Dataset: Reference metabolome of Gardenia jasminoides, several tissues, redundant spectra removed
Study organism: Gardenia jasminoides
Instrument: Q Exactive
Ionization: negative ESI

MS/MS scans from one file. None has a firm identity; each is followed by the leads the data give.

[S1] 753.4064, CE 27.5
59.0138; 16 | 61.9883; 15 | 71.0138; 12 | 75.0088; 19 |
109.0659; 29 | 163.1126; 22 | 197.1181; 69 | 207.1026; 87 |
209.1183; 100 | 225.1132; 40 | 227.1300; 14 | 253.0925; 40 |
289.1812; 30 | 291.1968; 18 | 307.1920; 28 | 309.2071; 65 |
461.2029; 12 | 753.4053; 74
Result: Fragments: 209.1183 C12H17O3-, 207.1026 C12H15O3-, 197.1181 C11H17O3-. Tentative composition C39H61O14-.

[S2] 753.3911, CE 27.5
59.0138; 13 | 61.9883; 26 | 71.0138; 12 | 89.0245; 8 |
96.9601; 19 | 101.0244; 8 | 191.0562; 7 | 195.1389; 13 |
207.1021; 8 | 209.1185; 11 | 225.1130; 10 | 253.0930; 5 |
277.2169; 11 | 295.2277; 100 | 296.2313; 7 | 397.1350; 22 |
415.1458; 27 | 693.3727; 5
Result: Fragments with one fitting formula: 89.0245 C3H5O3-, 71.0138 C3H3O2-, 59.0138 C2H3O2-.

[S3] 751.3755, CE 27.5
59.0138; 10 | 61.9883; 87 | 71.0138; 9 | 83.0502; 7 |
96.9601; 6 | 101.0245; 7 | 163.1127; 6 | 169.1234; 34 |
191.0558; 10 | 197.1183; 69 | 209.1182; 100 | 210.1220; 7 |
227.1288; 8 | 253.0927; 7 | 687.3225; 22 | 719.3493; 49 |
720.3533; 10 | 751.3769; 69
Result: Losses from the precursor: CH4O to 719.3493. Assigned ions: 719.3493 C34H55O16-, 209.1182 C12H17O3-, 197.1183 C11H17O3-, 169.1234 C10H17O2-. Tentative composition C35H59O17-.

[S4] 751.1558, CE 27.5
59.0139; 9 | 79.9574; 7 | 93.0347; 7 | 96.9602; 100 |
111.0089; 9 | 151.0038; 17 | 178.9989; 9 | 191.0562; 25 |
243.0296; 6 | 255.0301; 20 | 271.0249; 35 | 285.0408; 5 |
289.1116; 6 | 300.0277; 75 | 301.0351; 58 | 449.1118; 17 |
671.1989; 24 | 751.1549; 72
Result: Losses from the precursor: SO3 to 671.1989. Fragments with one fitting formula: 111.0089 C5H3O3-, 93.0347 C6H5O-, 59.0139 C2H3O2-.

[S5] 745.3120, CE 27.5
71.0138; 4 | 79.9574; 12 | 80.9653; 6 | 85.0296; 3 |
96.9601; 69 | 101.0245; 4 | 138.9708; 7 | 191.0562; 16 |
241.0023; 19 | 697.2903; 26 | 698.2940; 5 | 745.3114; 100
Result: Tentative composition C35H53O15S-.

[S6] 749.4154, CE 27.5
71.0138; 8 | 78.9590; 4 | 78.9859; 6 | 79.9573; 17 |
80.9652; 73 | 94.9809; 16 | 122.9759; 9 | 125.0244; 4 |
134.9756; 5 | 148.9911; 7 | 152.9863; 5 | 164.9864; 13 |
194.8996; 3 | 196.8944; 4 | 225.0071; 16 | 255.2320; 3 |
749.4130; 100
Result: Fragment formulas: 225.0071 C6H9O7S-, 80.9652 HO3S-. A weak lead: SQDG 28:2;O, C37H66O13S, [M-H]-.

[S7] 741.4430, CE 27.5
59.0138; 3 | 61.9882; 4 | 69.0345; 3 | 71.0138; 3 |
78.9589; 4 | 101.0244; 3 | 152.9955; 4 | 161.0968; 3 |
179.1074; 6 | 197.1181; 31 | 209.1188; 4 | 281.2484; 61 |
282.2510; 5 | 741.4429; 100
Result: Assigned ions: 281.2484 C18H33O2-, 209.1188 C12H17O3-, 197.1181 C11H17O3-, 179.1074 C11H15O2-. Tentative composition C39H65O13-.

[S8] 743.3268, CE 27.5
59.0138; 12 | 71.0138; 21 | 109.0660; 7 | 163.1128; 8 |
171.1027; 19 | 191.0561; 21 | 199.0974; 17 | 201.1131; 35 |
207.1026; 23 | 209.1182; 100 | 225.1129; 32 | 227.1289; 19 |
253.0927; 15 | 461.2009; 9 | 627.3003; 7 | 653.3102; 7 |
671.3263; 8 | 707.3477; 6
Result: Fragments with one fitting formula: 171.1027 C9H15O3-, 71.0138 C3H3O2-, 59.0138 C2H3O2-.
